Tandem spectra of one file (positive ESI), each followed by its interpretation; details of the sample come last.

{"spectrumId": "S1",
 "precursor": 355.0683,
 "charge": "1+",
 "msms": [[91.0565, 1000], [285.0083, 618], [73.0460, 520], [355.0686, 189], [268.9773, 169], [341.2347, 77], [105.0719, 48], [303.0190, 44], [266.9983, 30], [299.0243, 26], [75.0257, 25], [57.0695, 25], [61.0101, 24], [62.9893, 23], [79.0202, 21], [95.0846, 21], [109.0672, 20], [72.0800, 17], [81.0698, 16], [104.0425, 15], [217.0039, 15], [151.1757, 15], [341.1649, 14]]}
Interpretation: Likely siloxane background ion. Confidence 0.95. Retention 7.3 min.

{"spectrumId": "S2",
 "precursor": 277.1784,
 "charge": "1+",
 "msms": [[235.1680, 1000, "C15H23O2+ (loss of C2H2O)"], [277.1784, 568, "precursor"], [57.0694, 406, "C4H9+"], [179.1053, 167, "C11H15O2+ (loss of C6H10O)"], [56.9643, 135], [84.9591, 93], [95.0846, 61, "C7H11+"], [158.9269, 58], [182.8855, 46], [128.8280, 43]]}
Interpretation: Tentatively (2,6-ditert-butyl-4-formylphenyl) acetate, CC(=O)Oc1c(C(C)(C)C)cc(C=O)cc1C(C)(C)C or a related isomer (C17H24O3, [M+H]+). Confidence 0.50. Retention 7.3 min.
Candidates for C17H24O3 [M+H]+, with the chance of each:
- (2,6-ditert-butyl-4-formylphenyl) acetate, CC(=O)Oc1c(C(C)(C)C)cc(C=O)cc1C(C)(C)C 29%
- (2,4-ditert-butyl-6-formylphenyl) acetate, CC(=O)Oc1c(C=O)cc(C(C)(C)C)cc1C(C)(C)C 5%
- (3,6-ditert-butyl-2-formylphenyl) acetate, CC(=O)Oc1c(C(C)(C)C)ccc(C(C)(C)C)c1C=O 3%
- CC(=O)OC=C1C=C(C(C)(C)C)C(=O)C(C(C)(C)C)=C1 3%
- other 60%

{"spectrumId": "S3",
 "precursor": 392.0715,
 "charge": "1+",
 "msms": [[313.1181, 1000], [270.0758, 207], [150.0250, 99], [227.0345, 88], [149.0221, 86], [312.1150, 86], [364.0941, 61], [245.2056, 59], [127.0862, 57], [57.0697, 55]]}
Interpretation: Composition C17H18N3O4S2+; not identified further. A better scan would help confirm this. Retention 7.3 min.

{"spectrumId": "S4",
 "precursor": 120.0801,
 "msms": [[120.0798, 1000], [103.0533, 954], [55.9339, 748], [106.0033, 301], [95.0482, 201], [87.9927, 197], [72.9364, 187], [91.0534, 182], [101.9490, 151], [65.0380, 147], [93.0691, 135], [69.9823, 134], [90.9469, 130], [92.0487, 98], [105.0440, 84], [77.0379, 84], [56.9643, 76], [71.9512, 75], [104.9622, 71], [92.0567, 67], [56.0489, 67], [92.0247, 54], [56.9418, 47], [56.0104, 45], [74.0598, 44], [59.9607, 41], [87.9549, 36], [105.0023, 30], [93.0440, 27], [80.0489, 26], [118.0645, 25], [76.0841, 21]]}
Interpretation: Composition C8H10N+; not identified further. Retention 7.3 min.

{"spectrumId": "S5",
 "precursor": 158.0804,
 "msms": [[112.1112, 1000], [158.0803, 599, "precursor"], [98.0592, 347, "C5H8NO+ (loss of C2H4O2)"], [95.0848, 320], [56.0490, 308, "C3H6N+"], [69.0693, 293, "C5H9+ (loss of C2H3NO3)"], [70.0646, 253, "C4H8N+ (loss of C3H4O3)"], [84.9589, 221], [112.0747, 216, "C6H10NO+ (loss of CH2O2)"], [143.0721, 166], [58.0647, 127, "C3H8N+"], [67.0536, 126, "C5H7+ (loss of C2H5NO3)"], [81.0329, 121, "C5H5O+ (loss of C2H7NO2)"], [84.0801, 119, "C5H10N+ (loss of C2H2O3)"], [84.0436, 114, "C4H6NO+ (loss of C3H6O2)"], [56.9644, 113], [74.0231, 111, "C2H4NO2+ (loss of C5H8O)"], [130.0639, 108], [140.1061, 107], [55.0539, 105, "C4H7+"], [68.0489, 95, "C4H6N+ (loss of C3H6O3)"], [129.9844, 84], [57.0694, 80, "C4H9+"], [143.9995, 75], [100.0749, 73, "C5H10NO+ (loss of C2H2O2)"], [86.0593, 73, "C4H8NO+ (loss of C3H4O2)"], [110.0596, 70, "C6H8NO+ (loss of CH4O2)"], [83.0485, 69, "C5H7O+ (loss of C2H5NO2)"], [140.0697, 69, "C7H10NO2+ (loss of H2O)"], [71.0487, 69, "C4H7O+ (loss of C3H5NO2)"], [102.0547, 66, "C4H8NO2+ (loss of C3H4O)"], [82.0645, 55, "C5H8N+ (loss of C2H4O3)"], [69.0329, 44, "C4H5O+ (loss of C3H7NO2)"], [53.0383, 40]]}
Interpretation: Ion formula probably C7H12NO3+. Confidence 0.78. Retention 7.4 min.

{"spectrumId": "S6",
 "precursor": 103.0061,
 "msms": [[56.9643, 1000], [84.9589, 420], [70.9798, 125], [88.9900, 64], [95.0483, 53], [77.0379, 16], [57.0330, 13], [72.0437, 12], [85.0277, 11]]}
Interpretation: Likely inorganic or metal-containing ion. Confidence 0.80. Retention 7.4 min.

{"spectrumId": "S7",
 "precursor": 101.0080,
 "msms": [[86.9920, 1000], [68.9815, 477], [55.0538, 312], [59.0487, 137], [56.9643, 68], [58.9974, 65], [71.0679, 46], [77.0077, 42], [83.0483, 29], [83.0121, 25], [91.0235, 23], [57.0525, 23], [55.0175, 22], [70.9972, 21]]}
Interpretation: Reads as magnesium adduct ion (MgC2H5O3+). Confidence 0.97. Retention 7.4 min.

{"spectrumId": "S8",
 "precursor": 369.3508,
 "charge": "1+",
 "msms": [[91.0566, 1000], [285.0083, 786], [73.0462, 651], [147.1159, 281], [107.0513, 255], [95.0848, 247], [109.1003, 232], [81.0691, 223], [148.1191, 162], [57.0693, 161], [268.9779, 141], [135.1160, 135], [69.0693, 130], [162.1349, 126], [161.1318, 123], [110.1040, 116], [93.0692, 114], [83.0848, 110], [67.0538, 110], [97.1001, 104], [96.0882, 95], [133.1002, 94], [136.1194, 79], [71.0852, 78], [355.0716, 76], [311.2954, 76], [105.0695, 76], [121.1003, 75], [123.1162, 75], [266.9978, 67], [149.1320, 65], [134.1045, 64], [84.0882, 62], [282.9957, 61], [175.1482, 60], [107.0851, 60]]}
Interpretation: Composition C27H45+; not identified further. A better scan would help confirm this. Much of the strong signal is not assigned to this ion. Retention 7.4 min.

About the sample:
Organism or sample type: Homo sapiens
Instrument: Orbitrap Fusion Lumos
Preparation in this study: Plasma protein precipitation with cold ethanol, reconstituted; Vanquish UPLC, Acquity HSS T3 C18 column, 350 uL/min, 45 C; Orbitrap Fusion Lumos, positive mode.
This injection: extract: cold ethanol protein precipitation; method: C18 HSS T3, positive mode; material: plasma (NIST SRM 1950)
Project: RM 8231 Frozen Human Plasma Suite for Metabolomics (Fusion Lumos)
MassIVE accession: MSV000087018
